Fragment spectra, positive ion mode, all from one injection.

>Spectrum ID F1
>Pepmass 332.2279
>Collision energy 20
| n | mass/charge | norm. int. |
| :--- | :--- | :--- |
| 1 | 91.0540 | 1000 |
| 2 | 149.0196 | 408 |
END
Ion formula probably C21H31O3+. What was isolated is the M+1 isotope of that ion. Confidence 0.57. Elutes at 0.3 min.

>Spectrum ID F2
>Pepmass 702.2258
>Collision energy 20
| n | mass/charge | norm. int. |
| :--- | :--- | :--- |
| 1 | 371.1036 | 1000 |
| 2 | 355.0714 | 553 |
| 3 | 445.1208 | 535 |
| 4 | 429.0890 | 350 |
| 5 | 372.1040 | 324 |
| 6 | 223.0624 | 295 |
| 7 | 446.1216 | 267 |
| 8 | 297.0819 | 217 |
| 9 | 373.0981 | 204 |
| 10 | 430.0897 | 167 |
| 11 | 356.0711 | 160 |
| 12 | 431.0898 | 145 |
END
Reads as siloxane background ion. Confidence 0.95. Elutes at 1.8 min.

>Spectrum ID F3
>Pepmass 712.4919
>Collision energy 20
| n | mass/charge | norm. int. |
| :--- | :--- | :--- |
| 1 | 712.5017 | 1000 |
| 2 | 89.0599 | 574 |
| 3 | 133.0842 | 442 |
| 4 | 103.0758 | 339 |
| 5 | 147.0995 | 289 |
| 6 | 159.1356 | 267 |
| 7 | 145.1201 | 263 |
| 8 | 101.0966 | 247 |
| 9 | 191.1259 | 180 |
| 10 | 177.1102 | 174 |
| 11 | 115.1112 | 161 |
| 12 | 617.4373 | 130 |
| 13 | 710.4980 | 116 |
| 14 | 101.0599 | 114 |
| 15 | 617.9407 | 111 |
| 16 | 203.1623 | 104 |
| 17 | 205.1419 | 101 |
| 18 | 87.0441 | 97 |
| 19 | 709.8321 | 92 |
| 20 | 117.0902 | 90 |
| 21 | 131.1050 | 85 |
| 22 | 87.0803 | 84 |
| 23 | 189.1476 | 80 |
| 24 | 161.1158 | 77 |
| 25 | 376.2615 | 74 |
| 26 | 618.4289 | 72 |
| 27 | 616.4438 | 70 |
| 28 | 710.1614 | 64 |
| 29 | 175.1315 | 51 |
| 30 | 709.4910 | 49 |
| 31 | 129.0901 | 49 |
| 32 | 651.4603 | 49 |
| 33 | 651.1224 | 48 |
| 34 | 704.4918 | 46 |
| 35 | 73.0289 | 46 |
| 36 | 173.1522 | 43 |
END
Reads as multiply charged ion. Another ion of the same compound would help confirm this. Confidence 0.90. The spectrum may be mixed. Elutes at 2.0 min.

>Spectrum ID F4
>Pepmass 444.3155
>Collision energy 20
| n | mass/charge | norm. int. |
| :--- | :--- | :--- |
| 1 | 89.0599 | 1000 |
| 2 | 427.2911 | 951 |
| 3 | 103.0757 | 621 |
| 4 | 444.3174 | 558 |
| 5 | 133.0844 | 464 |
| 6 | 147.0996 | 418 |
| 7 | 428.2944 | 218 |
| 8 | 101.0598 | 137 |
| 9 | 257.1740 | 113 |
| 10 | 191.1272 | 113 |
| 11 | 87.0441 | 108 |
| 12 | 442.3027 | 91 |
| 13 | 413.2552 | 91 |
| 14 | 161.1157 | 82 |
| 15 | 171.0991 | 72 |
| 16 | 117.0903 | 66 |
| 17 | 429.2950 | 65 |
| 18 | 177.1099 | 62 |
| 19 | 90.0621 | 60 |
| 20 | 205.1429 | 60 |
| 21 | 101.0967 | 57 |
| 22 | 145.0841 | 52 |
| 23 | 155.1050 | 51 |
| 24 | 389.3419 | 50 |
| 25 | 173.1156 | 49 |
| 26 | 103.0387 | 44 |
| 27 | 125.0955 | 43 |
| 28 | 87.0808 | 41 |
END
Likely formula C20H42O9 ([M+NH4]+, ion C20H46NO9+). Likely class: Organooxygen compounds. A better scan would help confirm this. Confidence 0.87. Elutes at 2.3 min.

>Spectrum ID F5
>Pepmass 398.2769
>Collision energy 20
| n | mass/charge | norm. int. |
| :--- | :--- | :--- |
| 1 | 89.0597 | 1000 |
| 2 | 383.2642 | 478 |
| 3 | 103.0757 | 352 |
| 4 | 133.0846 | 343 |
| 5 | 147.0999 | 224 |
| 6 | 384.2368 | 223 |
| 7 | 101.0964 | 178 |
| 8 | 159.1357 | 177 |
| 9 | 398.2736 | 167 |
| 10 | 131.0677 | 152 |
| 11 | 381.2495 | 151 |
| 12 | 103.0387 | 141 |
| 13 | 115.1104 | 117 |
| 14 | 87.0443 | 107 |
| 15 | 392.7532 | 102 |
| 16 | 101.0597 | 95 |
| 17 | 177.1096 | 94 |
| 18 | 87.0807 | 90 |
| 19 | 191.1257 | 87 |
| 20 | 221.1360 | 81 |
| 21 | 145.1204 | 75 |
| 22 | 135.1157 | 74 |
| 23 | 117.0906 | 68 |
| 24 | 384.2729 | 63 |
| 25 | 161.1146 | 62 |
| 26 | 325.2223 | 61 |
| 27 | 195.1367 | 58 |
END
Ion formula probably C18H40NO8+. Another ion of the same compound would help confirm this. Confidence 0.70. Elutes at 2.4 min.

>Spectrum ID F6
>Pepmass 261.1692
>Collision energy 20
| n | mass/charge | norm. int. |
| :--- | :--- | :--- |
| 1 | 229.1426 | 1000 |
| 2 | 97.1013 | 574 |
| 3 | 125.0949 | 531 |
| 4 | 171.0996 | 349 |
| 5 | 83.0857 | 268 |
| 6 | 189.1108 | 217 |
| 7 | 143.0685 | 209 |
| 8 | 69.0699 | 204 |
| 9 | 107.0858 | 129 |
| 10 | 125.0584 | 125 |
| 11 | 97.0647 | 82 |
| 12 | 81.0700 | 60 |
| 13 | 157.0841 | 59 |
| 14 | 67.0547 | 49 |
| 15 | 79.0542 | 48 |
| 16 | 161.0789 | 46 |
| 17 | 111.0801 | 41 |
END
Likely formula C13H24O5 ([M+H]+, ion C13H25O5+). Confidence 0.90. Elutes at 2.4 min.
Chance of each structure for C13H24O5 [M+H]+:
9-(4-hydroxybutoxy)-9-oxononanoic acid, O=C(O)CCCCCCCC(=O)OCCCCO 0.19
COCCCOC(=O)CCCCCCCC(=O)O (in silico) 0.11
9-(3-hydroxybutoxy)-9-oxononanoic acid, CC(O)CCOC(=O)CCCCCCCC(=O)O 0.04
none of these 0.66

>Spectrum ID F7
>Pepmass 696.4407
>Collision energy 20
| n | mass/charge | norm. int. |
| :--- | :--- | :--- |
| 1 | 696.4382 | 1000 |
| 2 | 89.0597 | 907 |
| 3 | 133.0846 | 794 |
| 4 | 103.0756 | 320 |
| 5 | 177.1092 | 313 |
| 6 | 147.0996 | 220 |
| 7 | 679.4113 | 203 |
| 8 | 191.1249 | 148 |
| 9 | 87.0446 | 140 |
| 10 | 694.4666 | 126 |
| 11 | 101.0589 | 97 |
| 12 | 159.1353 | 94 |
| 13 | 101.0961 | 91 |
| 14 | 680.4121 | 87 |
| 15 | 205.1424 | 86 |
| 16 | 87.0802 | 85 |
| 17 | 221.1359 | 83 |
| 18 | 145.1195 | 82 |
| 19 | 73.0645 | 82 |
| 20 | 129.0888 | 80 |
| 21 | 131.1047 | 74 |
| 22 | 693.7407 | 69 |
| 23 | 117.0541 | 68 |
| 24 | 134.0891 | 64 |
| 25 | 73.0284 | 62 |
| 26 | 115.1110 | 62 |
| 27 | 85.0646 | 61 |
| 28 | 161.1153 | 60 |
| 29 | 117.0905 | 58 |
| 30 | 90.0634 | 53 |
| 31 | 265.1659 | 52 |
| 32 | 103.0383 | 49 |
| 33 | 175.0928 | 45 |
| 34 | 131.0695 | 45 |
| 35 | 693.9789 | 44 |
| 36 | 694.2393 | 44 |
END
Likely HO-PEG15-OH, OCCOCCOCCOCCOCCOCCOCCOCCOCCOCCOCCOCCOCCOCCOCCO (C30H62O16, [M+NH4]+). Confidence 0.85. The spectrum may be mixed. Elutes at 2.4 min.
Chance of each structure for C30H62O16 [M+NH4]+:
HO-PEG15-OH, OCCOCCOCCOCCOCCOCCOCCOCCOCCOCCOCCOCCOCCOCCOCCO 0.85
none of these 0.15

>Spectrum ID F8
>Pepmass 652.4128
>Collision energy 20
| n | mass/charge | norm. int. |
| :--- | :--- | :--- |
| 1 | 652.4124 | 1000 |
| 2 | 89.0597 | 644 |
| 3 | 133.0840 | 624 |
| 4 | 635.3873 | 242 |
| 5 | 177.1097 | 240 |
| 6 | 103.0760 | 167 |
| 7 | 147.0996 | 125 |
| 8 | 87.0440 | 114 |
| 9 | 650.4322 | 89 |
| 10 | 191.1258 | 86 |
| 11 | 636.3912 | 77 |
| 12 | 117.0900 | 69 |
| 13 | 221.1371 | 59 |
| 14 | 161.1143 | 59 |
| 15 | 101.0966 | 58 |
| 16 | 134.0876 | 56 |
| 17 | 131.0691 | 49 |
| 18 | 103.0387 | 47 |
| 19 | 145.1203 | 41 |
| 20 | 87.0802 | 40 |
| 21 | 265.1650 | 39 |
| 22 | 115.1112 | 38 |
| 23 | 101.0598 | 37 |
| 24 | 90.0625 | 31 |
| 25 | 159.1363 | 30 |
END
Main product ions: 635.3873 C28H59O15+, 133.0840 C6H13O3+, 89.0597 C4H9O2+. Likely HO-PEG14-OH, OCCOCCOCCOCCOCCOCCOCCOCCOCCOCCOCCOCCOCCOCCO (C28H58O15, [M+NH4]+). Likely class: Organooxygen compounds. Confidence 0.82. Elutes at 2.5 min.
Chance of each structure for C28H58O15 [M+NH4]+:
HO-PEG14-OH, OCCOCCOCCOCCOCCOCCOCCOCCOCCOCCOCCOCCOCCOCCO 0.82
none of these 0.18

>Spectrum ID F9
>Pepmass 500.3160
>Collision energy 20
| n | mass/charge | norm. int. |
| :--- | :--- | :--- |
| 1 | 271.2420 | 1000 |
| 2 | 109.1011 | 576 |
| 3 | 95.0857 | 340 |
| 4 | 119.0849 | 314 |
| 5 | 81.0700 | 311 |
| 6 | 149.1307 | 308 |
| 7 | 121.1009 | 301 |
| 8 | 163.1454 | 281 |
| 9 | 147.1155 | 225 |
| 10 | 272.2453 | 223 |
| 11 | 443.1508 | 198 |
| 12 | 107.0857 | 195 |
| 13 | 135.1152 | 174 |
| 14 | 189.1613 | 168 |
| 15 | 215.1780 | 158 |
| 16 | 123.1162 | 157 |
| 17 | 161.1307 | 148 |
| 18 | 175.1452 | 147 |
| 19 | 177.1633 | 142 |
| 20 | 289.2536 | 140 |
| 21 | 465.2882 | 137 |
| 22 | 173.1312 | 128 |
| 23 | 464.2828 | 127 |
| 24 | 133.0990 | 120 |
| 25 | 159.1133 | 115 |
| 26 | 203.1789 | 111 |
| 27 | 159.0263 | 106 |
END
Ion formula probably C26H46NO8+. Confidence 0.70. Elutes at 3.0 min.

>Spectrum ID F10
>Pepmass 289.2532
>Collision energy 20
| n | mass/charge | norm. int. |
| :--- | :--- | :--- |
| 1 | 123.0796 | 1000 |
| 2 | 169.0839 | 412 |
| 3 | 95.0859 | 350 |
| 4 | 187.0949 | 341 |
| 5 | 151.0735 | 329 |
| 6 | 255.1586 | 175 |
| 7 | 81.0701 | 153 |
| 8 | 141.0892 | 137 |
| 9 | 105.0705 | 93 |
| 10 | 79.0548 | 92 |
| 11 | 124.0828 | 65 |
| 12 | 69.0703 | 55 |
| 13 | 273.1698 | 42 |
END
Ion formula probably C20H33O+. Confidence 0.71. Elutes at 3.1 min.
Chance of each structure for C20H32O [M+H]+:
Ethylestrenol, CCC1(O)CCC2C3CCC4=CCCCC4C3CCC21C 0.22
CC1=CCC2(C)CCC(C(C)C)C2CCC(C)C=CC1=O 0.05
none of these 0.73

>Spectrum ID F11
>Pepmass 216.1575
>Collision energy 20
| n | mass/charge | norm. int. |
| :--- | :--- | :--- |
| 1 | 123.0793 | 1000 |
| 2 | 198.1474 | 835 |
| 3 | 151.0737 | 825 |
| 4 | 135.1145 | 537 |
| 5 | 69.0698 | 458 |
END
The ion is C11H22NO3+. A better scan would help confirm this. Confidence 0.95. Elutes at 3.1 min.

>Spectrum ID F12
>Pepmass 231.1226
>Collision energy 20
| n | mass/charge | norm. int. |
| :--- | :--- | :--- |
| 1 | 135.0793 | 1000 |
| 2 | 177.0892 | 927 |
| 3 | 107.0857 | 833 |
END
Ion formula probably C11H19O5+. This spectrum alone may not be enough to confirm it. Confidence 0.56. Elutes at 3.4 min.

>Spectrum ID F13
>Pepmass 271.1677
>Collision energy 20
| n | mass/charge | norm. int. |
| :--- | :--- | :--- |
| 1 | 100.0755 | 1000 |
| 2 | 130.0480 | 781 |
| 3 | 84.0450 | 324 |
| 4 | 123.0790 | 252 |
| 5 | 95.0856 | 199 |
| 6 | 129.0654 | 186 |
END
Likely formula C13H22N2O4 ([M+H]+, ion C13H23N2O4+). Likely class: Carboxylic acids and derivatives. A better scan would help confirm this. Confidence 0.85. The spectrum may be mixed. Elutes at 3.6 min.

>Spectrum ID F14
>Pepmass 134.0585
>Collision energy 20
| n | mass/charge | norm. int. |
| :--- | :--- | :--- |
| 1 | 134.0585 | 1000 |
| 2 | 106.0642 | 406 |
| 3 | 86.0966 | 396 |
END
The ion is C8H8NO+. A better scan would help confirm this. Confidence 0.98. Elutes at 3.8 min.
Chance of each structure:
2-Amino-3-methylbenzoic acid, Cc1cccc(C(=O)O)c1N as [M+H-H2O]+ 0.09
2,3-dihydroindol-7-one, O=C1C=CC=C2CCN=C12 as [M+H]+ 0.04
2-Oxindole, O=C1Cc2ccccc2N1 as [M+H]+ 0.04
2-hydroxycyclohepta-1,3,6-triene-1-carbonitrile, N#CC1=C(O)C=CCC=C1 as [M+H]+ 0.04
1,5-dihydrocyclopenta[b]pyridin-4-one, O=c1cc[nH]c2c1CC=C2 as [M+H]+ 0.04
none of these 0.75

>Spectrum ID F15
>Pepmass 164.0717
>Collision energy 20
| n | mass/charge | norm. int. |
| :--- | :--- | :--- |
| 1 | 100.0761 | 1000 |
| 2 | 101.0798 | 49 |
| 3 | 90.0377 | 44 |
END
Fragment formulas: 100.0761 C5H10NO+, 90.0377 C3H8NS+. Ion formula probably C6H14NO2S+. Confidence 0.73. Elutes at 3.9 min.

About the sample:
Species: Homo sapiens
Instrument: Bruker Impact II QqTOF
Study design: Serum metabolomics of adults with NAFLD-related cirrhosis, grouped as compensated or decompensated at baseline. The study asks whether serum metabolic signatures support gut microbial signatures of hepatic decompensation.
Method: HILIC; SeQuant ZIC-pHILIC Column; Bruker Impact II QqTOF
Clinical group: compensated NAFLD-related cirrhosis
Material: serum
Sample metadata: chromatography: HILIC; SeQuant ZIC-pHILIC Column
Dataset: Cirrhosis-related metabolomics study
